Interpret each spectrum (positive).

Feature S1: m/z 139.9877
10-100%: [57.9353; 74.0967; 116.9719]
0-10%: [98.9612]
Likely inorganic or metal-containing ion. (p = 0.80). Elutes at 481 s.

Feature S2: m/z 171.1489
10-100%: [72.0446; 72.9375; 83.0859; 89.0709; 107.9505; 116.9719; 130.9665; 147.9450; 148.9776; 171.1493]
The ion is C9H19N2O+. A better scan would help confirm this. Elutes at 481 s.

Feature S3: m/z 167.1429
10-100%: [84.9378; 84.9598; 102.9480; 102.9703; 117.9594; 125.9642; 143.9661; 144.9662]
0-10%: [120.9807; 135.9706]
Likely inorganic or metal-containing ion. (p = 0.80). Elutes at 481 s.

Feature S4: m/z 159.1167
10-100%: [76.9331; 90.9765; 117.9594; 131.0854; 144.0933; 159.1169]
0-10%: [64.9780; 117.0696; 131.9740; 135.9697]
The ion is C12H15+. A better scan would help confirm this. Elutes at 483 s.

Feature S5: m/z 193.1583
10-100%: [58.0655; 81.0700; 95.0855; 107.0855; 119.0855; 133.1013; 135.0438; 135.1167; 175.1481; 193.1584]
Likely formula C13H20O ([M+H]+, ion C13H21O+). (p = 0.77). Elutes at 484 s.
Peak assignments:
- 81.0700 C6H9+
- 95.0855 C7H11+ (C6H10O lost)
- 107.0855 C8H11+ (C5H10O lost)
- 119.0855 C9H11+ (C4H10O lost)
- 133.1013 C10H13+ (C3H8O lost)
- 135.1167 C10H15+ (C3H6O lost)
- 175.1481 C13H19+ (H2O lost)
- 193.1584 precursor
Chance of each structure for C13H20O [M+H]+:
- 0.06 Ionone, CC(=O)C=CC1C(C)=CCCC1(C)C
- 0.05 1-(3-methyl-6-prop-1-en-2-ylcyclohex-2-en-1-yl)propan-2-one, C=C(C)C1CCC(C)=CC1CC(C)=O
- 0.04 pseudoionone, CC(=O)C=CC=C(C)CCC=C(C)C
- 0.85 none of these

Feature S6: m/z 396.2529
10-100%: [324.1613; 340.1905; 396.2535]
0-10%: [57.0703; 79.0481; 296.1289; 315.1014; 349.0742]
Mass differences fit C4H8 to 340.1905. Small ions: 57.0703 C4H9+. Elutes at 485 s.

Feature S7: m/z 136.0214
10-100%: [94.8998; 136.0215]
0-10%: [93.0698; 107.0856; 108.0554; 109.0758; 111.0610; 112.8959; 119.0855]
Likely inorganic or metal-containing ion. A better scan would help confirm this. (p = 0.78). Elutes at 486 s.

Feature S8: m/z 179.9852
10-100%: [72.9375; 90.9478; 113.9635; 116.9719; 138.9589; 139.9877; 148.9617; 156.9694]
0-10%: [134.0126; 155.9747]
Probably not a sample metabolite as such: iron adduct ion, FeC5H6N3O+. (p = 0.97). Elutes at 487 s.

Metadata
Organism or sample type: Mus musculus
Acquired on: Q Exactive
Setting: normal light:dark cycle
Method: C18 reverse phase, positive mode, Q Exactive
Time: day -1
Social defeat: SD
Latitude and longitude as deposited: 40.10 N, 107.25 W
Strain: C57BL/6N
Material: feces
Treatment: vehicle (borate-buffered saline)
Project: ONR Primary - Stool
